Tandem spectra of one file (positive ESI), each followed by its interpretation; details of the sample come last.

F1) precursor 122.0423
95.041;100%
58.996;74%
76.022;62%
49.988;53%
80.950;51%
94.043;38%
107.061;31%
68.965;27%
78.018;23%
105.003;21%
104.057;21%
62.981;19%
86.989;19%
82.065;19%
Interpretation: Formula: undetermined. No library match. RT = 1.7 min

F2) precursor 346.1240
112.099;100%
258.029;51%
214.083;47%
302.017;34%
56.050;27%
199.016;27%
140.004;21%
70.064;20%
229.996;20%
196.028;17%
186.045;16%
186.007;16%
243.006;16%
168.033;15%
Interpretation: Mass differences fit C5H8O4 to 214.083. Low-mass fragments fit 70.064 C4H8N+, 56.050 C3H6N+. Formula: undetermined. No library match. RT = 1.7 min

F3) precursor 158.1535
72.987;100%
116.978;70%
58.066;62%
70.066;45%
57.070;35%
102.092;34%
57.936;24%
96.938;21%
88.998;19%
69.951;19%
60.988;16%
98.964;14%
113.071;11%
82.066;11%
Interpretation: Best ion formula, uncertain: C9H20NO+. Much of the strong signal is not assigned to this ion. RT = 1.7 min

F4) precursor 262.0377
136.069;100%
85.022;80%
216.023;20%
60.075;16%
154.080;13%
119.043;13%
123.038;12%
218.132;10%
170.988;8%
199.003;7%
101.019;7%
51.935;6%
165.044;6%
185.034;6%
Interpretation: Ion formula C9H12NO6S+; adduct and structure open. A better scan would help confirm this. Much of the strong signal is not assigned to this ion. RT = 1.7 min

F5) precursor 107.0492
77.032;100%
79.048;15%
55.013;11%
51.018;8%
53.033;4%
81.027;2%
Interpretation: Ion formula C7H7O+; adduct and structure open. Much of the strong signal is not assigned to this ion. RT = 1.7 min

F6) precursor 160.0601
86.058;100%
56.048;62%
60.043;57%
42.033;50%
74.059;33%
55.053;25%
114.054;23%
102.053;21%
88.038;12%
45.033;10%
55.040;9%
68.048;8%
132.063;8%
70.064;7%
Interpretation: Best ion formula, uncertain: C6H10NO4+. This spectrum alone may not be enough to confirm it. RT = 1.9 min

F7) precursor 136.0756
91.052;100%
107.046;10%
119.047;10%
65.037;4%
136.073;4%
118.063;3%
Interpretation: Ion formula C8H10NO+; adduct and structure open. A better scan would help confirm this. Much of the strong signal is not assigned to this ion. RT = 1.9 min

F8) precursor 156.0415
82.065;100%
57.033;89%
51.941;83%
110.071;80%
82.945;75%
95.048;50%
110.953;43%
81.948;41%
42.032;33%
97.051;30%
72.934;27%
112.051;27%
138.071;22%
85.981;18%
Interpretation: Mass differences fit CO2 to 112.051. Low-mass fragments fit 57.033 C3H5O+. Formula: undetermined. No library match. RT = 1.9 min

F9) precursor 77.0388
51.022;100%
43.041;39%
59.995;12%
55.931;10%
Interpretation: Ion formula C6H5+; adduct and structure open. This ion alone may not settle the call. RT = 1.9 min.
Fragment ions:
  51.022 C4H3+ loss of C2H2

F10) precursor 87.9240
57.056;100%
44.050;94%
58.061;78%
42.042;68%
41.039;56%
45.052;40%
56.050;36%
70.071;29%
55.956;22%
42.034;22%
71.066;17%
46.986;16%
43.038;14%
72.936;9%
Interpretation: Formula: undetermined. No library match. RT = 2.0 min

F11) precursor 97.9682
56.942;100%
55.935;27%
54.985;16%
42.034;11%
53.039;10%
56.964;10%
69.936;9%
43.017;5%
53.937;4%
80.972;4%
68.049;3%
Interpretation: Reads as inorganic or metal-containing ion. RT = 2.0 min

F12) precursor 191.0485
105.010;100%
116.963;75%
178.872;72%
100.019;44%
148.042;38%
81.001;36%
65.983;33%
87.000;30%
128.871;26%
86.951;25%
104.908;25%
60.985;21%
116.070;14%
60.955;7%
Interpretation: Mass differences fit HNCO to 148.042. Low-mass fragments fit 116.070 C5H10NO2+. Formula: undetermined. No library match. RT = 2.0 min

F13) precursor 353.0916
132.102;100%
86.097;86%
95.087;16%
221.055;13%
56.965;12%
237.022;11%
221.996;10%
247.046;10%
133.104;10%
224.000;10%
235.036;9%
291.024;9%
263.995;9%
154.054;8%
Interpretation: Low-mass fragments fit 86.097 C5H12N+. Formula candidates: C14H17N4O5S+ 0.22. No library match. RT = 2.1 min

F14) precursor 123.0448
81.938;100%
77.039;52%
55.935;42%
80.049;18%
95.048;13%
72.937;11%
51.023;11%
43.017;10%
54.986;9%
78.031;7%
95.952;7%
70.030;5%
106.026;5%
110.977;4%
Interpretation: Best ion formula, uncertain: C7H7O2+. This spectrum alone may not be enough to confirm it. Much of the strong signal is not assigned to this ion. RT = 2.1 min

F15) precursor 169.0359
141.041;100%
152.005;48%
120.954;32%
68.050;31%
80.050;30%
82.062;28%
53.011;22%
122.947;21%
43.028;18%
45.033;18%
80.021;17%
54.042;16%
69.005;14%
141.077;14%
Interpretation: [M+H]+ of C5H4N4O3; best candidate, uncertain: Uric acid, O=c1[nH]c(=O)c2[nH]c(O)nc2[nH]1. Much of the strong signal is not assigned to this ion. RT = 2.2 min

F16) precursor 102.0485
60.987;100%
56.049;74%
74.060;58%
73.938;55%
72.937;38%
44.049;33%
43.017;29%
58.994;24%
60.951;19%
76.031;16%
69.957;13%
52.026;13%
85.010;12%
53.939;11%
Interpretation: Formula: undetermined. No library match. RT = 2.2 min

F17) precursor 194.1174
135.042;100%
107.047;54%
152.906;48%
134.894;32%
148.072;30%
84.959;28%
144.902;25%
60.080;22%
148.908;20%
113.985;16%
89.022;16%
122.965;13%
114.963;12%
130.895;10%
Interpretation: Likely formula C11H15NO2 ([M+H]+, ion C11H16NO2+). Much of the strong signal is not assigned to this ion. RT = 2.2 min

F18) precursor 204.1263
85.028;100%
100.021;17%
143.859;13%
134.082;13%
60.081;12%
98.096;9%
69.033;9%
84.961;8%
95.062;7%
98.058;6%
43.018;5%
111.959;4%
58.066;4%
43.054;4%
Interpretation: Low-mass fragments fit 98.096 C6H12N+, 60.081 C3H10N+. Formula: undetermined. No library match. RT = 2.3 min

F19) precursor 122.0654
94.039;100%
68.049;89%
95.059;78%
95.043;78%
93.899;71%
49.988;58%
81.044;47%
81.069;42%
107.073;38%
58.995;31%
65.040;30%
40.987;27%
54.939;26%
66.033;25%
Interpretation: Formula: undetermined. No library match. RT = 2.5 min

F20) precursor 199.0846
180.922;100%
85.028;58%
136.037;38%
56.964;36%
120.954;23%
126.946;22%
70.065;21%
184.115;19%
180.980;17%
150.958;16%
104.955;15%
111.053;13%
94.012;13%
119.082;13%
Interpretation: Ion formula C10H12N2NaO+; adduct and structure open. This ion alone may not settle the call. Much of the strong signal is not assigned to this ion. RT = 2.5 min

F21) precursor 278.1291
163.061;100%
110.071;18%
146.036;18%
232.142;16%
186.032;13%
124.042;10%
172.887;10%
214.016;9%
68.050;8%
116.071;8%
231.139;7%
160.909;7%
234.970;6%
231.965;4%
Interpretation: Low-mass fragments fit 116.071 C5H10NO2+, 110.071 C5H8N3+, 68.050 C4H6N+. Formula candidates: C9H20N5O3S+ 0.08. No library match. RT = 2.5 min

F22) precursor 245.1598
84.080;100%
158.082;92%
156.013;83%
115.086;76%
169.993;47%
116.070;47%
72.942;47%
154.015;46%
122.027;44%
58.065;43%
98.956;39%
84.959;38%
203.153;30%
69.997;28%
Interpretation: Best ion formula, uncertain: C10H21N4O3+. This spectrum alone may not be enough to confirm it. Much of the strong signal is not assigned to this ion. RT = 2.5 min

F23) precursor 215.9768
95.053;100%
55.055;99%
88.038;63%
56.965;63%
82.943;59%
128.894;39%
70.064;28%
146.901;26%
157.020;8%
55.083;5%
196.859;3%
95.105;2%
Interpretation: Formula: undetermined. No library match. RT = 2.6 min

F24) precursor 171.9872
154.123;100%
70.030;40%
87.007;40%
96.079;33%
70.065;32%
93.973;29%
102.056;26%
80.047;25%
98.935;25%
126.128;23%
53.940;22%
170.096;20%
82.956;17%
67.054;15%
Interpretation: Formula: undetermined. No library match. RT = 2.6 min

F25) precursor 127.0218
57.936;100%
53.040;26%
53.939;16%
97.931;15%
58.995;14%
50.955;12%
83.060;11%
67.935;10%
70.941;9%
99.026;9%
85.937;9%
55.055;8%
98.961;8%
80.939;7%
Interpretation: Best ion formula, uncertain: C6H7OS+. This ion alone may not settle the call. Much of the strong signal is not assigned to this ion. RT = 2.6 min

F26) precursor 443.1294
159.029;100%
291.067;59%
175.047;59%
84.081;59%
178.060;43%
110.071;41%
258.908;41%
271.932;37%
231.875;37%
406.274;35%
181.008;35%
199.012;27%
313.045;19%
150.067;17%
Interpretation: Low-mass fragments fit 110.071 C5H8N3+, 84.081 C5H10N+. Formula: undetermined. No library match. RT = 2.6 min

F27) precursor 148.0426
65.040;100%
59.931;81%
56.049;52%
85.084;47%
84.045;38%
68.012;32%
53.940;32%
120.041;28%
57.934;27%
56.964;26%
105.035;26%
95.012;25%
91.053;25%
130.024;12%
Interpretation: Low-mass fragments fit 84.045 C4H6NO+, 56.049 C3H6N+. Formula: undetermined. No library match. RT = 2.7 min

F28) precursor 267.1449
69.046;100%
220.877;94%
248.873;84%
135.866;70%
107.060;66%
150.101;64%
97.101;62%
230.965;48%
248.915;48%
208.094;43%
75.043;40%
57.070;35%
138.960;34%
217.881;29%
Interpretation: Low-mass fragments fit 97.101 C7H13+, 75.043 C3H7O2+, 57.070 C4H9+. Formula: undetermined. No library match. RT = 2.8 min

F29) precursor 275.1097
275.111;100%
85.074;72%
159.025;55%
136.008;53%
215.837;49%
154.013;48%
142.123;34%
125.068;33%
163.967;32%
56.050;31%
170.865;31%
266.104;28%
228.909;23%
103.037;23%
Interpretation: Low-mass fragments fit 56.050 C3H6N+. Formula: undetermined. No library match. RT = 2.9 min

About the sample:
Organism: Homo sapiens
MS platform: 6545 Q-TOF LC/MS
Study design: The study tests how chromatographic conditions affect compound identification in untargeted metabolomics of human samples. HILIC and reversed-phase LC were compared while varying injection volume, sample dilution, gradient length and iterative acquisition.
Run details: method: reversed-phase LC; dose: 5 uL injection
Title: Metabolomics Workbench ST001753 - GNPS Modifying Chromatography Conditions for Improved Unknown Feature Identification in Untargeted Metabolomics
Tags: GNPS
Accession: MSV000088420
